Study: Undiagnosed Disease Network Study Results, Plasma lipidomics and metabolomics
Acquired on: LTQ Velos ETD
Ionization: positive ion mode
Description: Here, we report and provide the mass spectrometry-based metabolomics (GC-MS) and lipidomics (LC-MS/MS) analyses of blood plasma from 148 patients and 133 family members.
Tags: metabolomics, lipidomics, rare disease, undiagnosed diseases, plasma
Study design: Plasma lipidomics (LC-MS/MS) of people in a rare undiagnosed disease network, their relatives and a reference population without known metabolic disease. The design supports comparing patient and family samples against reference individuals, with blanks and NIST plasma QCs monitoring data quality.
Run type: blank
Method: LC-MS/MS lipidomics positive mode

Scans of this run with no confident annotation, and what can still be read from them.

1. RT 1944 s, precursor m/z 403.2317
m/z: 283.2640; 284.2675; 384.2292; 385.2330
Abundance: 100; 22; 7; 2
Best ion formula, uncertain: C20H35O8+. A better scan would help confirm this.

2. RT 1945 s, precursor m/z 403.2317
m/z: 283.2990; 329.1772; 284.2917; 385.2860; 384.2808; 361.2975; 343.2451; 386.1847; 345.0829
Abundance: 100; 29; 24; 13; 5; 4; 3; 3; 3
Best ion formula, uncertain: C20H35O8+. A better scan would help confirm this. Some main peaks are unassigned, so the spectrum may be mixed.

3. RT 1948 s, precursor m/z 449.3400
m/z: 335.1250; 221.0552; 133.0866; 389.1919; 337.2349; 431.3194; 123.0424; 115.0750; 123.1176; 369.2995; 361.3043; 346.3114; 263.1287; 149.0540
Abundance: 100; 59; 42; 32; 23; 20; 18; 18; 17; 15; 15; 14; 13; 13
Best ion formula, uncertain: C26H45N2O4+. A better scan would help confirm this.

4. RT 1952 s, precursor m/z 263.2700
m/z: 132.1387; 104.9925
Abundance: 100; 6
Best ion formula, uncertain: C14H35N2O2+.
Fragment ions: m/z 132.1387 C7H18NO+

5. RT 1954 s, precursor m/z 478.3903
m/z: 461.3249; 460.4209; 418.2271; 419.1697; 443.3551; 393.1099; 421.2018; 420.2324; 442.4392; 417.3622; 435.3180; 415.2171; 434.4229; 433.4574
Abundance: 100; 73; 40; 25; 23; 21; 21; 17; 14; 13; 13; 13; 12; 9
Best ion formula, uncertain: C29H52NO4+. Some main peaks are unassigned, so the spectrum may be mixed.

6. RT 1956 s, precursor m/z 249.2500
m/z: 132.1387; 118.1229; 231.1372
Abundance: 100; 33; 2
Unassigned.

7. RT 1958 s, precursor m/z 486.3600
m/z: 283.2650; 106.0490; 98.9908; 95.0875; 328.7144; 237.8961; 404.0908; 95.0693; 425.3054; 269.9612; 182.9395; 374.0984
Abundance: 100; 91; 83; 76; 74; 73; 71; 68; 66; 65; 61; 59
Best ion formula, uncertain: C30H48NO4+. A better scan would help confirm this.

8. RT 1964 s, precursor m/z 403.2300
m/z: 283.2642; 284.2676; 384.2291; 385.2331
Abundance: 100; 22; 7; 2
Formula candidates: C24H35O3S+ (score 0.16, explains 50%).

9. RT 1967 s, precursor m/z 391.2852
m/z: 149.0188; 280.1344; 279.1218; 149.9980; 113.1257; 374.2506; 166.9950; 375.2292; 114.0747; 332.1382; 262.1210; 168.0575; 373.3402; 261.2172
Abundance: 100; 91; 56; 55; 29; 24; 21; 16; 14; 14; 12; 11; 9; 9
Best ion formula, uncertain: C24H39O4+. Some main peaks are unassigned, so the spectrum may be mixed.

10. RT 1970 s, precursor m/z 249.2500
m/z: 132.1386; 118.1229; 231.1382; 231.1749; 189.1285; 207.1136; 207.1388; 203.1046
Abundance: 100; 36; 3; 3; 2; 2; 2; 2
Unknown.

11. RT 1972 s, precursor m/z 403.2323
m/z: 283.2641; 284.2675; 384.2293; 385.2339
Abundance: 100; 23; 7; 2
Best ion formula, uncertain: C20H35O8+. A better scan would help confirm this.

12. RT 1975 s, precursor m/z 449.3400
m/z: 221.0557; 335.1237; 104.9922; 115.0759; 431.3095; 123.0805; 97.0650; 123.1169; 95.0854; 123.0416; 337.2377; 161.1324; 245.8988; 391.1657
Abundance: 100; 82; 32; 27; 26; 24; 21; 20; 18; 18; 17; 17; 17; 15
Best ion formula, uncertain: C26H45N2O4+. A better scan would help confirm this.

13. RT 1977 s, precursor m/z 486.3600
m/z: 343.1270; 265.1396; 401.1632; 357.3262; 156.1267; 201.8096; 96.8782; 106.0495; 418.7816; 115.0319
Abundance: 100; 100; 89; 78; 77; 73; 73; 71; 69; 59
Best ion formula, uncertain: C30H48NO4+. A better scan would help confirm this.

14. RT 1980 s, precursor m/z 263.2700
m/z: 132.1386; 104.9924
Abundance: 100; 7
Best ion formula, uncertain: C14H35N2O2+.
Fragment ions: m/z 132.1386 C7H18NO+

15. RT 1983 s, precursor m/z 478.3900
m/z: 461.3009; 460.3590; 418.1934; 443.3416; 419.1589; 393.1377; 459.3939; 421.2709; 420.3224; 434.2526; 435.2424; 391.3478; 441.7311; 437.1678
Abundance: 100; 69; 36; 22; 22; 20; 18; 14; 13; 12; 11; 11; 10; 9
Best ion formula, uncertain: C29H52NO4+.

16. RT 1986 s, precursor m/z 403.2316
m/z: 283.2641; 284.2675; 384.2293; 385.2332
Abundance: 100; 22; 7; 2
Formula candidates: C24H35O3S+ (score 0.10, explains 50%).

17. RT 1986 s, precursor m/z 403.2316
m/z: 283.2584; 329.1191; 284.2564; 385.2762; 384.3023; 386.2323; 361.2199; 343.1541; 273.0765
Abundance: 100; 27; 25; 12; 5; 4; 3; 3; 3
Best ion formula, uncertain: C20H35O8+. A better scan would help confirm this. Some main peaks are unassigned, so the spectrum may be mixed.

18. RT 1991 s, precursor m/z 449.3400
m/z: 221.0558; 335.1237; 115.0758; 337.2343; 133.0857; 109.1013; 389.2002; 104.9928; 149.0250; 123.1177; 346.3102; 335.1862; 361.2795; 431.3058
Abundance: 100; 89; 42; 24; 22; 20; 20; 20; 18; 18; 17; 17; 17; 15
Best ion formula, uncertain: C26H45N2O4+. A better scan would help confirm this.

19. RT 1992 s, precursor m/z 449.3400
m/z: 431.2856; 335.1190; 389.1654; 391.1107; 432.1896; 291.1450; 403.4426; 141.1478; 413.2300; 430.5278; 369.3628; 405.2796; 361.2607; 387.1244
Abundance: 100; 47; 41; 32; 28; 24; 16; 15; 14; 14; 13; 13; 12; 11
Best ion formula, uncertain: C26H45N2O4+. A better scan would help confirm this.

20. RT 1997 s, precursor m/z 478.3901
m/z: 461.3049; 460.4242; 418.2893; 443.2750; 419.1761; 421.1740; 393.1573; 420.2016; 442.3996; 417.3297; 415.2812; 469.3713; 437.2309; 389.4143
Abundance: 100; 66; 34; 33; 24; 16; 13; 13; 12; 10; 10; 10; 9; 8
Best ion formula, uncertain: C29H52NO4+. A better scan would help confirm this.

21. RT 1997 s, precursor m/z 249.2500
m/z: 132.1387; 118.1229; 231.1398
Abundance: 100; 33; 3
Unassigned.

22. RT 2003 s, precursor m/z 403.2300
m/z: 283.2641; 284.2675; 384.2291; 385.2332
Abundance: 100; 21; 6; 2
Formula candidates: C24H35O3S+ (score 0.19, explains 51%).

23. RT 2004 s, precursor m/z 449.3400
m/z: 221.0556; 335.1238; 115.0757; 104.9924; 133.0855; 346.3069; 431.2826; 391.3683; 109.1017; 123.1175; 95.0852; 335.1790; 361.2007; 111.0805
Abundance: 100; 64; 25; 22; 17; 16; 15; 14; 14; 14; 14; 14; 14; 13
Best ion formula, uncertain: C26H45N2O4+. A better scan would help confirm this.

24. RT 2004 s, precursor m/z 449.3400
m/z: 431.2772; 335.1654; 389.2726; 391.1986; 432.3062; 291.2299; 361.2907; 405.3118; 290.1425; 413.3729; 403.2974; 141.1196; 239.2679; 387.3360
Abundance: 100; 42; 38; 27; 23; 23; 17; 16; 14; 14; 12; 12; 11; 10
Best ion formula, uncertain: C26H45N2O4+. A better scan would help confirm this.

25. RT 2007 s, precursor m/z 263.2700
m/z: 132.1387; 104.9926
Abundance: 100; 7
Best ion formula, uncertain: C14H35N2O2+.
Fragment ions: m/z 132.1387 C7H18NO+

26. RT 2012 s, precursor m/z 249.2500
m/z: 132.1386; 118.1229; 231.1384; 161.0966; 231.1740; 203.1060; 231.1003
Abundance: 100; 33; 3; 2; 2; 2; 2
No annotation.

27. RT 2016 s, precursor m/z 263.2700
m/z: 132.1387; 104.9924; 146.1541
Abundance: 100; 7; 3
Best ion formula, uncertain: C14H35N2O2+.
Fragment ions: m/z 132.1387 C7H18NO+

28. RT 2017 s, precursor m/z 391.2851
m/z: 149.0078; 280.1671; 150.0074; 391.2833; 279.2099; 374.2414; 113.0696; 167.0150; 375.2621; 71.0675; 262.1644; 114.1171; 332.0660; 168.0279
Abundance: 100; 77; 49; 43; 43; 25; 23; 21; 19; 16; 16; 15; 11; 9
Ion formula C24H39O4+; adduct and structure open. A better scan would help confirm this. Some main peaks are unassigned, so the spectrum may be mixed.

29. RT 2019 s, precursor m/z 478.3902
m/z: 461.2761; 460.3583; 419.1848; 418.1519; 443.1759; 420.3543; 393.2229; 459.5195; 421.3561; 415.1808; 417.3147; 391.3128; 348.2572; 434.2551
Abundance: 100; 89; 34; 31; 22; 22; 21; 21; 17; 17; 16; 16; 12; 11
Best ion formula, uncertain: C29H52NO4+.
